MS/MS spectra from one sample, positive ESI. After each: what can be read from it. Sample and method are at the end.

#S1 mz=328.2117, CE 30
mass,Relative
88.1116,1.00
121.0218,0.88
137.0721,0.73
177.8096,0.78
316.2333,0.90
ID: Tentative composition C17H30NO5+. Much of the strong signal is not assigned to this ion. The spectrum may be mixed. Eluted at 29.6 min.

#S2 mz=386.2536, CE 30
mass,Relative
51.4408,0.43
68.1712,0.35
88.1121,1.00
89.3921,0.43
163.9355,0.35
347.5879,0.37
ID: Tentative composition C20H36NO6+. A better scan would help confirm this. Much of the strong signal is not assigned to this ion. The spectrum may be mixed. Eluted at 29.6 min.

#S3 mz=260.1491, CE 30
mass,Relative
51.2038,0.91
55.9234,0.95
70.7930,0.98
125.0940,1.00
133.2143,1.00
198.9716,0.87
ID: Tentative composition C12H22NO5+. A better scan would help confirm this. Much of the strong signal is not assigned to this ion. Eluted at 29.6 min.

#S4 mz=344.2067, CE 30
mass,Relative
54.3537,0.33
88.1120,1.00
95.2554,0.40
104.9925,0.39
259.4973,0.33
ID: Tentative composition C17H30NO6+. A better scan would help confirm this. Much of the strong signal is not assigned to this ion. The spectrum may be mixed. Eluted at 29.6 min.

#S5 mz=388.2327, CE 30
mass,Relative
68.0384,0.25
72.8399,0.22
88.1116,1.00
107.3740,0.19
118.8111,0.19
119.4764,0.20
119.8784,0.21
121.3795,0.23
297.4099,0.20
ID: Tentative composition C19H34NO7+. A better scan would help confirm this. Much of the strong signal is not assigned to this ion. The spectrum may be mixed. Eluted at 29.6 min.

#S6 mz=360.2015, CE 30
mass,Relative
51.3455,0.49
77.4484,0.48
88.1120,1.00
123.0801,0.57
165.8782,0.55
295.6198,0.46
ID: Tentative composition C17H30NO7+. A better scan would help confirm this. Much of the strong signal is not assigned to this ion. The spectrum may be mixed. Eluted at 29.6 min.

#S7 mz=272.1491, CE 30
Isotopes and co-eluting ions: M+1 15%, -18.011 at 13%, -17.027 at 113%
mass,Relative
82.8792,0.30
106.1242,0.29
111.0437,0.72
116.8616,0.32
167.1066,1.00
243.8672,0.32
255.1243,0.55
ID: Tentative composition C13H22NO5+. A better scan would help confirm this. Eluted at 29.6 min.

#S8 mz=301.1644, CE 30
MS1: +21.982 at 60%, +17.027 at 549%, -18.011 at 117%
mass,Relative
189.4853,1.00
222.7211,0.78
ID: Tentative composition C15H25O6+. This ion alone may not settle the call. Much of the strong signal is not assigned to this ion. Eluted at 29.6 min.

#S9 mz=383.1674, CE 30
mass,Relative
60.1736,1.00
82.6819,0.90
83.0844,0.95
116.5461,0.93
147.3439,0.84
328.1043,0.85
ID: Tentative composition C17H28NaO8+. This ion alone may not settle the call. Much of the strong signal is not assigned to this ion. The spectrum may be mixed. Eluted at 29.6 min.

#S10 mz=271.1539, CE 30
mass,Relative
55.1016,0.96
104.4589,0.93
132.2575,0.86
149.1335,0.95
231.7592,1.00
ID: Tentative composition C14H23O5+. A better scan would help confirm this. Much of the strong signal is not assigned to this ion. The spectrum may be mixed. Eluted at 29.6 min.

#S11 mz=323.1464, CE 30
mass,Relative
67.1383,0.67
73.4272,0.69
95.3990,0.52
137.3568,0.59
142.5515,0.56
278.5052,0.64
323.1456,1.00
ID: Tentative composition C15H24NaO6+. This ion alone may not settle the call. Much of the strong signal is not assigned to this ion. The spectrum may be mixed. Eluted at 29.6 min.

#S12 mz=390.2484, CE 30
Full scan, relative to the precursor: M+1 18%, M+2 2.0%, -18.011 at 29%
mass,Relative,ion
74.0965,0.62,C4H12N+
88.1121,1.00,C5H14N+
91.9442,0.40,
99.0434,0.55,C5H7O2+
123.0799,0.52,C8H11O+
143.1090,0.46,
149.0235,0.54,C8H5O3+
198.8426,0.40,
ID: Tentative composition C19H36NO7+. Estimated probability 0.79. Eluted at 29.6 min.

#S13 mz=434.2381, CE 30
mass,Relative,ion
59.0607,0.42,
74.0963,0.82,C4H12N+
76.8884,0.33,
88.1122,1.00,C5H14N+
95.0857,0.45,C7H11+
97.0648,0.41,C6H9O+
151.8168,0.41,
192.1297,0.47,
215.7507,0.36,
ID: Tentative composition C20H36NO9+. A better scan would help confirm this. Estimated probability 0.77. The spectrum may be mixed. Eluted at 29.6 min.

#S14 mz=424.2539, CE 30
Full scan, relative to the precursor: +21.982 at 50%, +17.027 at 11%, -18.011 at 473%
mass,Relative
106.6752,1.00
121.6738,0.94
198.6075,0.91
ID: Tentative composition C19H38NO9+. This ion alone may not settle the call. Much of the strong signal is not assigned to this ion. Eluted at 29.7 min.

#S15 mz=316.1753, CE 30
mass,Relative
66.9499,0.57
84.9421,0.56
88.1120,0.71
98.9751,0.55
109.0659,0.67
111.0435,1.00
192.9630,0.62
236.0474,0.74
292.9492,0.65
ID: Tentative composition C15H26NO6+. A better scan would help confirm this. Much of the strong signal is not assigned to this ion. The spectrum may be mixed. Eluted at 29.7 min.

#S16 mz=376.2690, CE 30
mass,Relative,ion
51.0440,0.39,
61.0793,0.38,
65.0608,0.37,
88.1118,1.00,C5H14N+
97.0650,0.66,C6H9O+
99.0439,0.84,C5H7O2+
101.0596,0.41,C5H9O2+
113.0599,0.78,C6H9O2+
132.1163,0.39,
290.8726,0.37,
303.1612,0.39,
329.8115,0.37,
369.2520,0.37,
ID: Tentative composition C19H38NO6+. A better scan would help confirm this. Estimated probability 0.88. The spectrum may be mixed. Eluted at 29.7 min.

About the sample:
MS platform: Thermo Orbitrap ID-X Tribrid
Sample metadata: method: positive mode lipidomics, C18; run type: pooled QC; material: Worms; chromatography: Reversed phase; Thermo Accucore Vanquish C18+ UHPLC (100 x 2.1mm, 1.5um)
Study: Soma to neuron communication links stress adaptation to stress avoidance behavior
